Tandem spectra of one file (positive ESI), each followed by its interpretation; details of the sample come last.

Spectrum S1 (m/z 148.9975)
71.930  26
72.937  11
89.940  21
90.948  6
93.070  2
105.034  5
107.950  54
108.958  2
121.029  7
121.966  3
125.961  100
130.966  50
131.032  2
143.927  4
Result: Reads as inorganic or metal-containing ion. Confidence 0.80. tR 7.0 min.

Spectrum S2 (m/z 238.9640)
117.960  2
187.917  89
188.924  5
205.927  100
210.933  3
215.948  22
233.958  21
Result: Reads as inorganic or metal-containing ion. Confidence 0.80. tR 7.0 min.

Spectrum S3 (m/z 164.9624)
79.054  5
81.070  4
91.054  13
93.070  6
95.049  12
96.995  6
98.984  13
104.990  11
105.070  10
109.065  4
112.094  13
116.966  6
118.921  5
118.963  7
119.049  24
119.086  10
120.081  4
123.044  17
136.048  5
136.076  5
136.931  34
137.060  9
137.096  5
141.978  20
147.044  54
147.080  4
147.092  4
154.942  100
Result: Losses from the precursor: C2H4 to 136.931. No confident formula. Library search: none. tR 7.0 min.

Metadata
Sample origin: Solanum lycopersicum
Mass spectrometer: Q Exactive
Preparation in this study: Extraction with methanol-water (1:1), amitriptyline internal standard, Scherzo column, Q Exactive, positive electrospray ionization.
Sample metadata: extract: methanol-water (1:1); method: Scherzo column, positive ESI, Q Exactive; material: Roots
Title: Tomato Endophyte Positive Mode
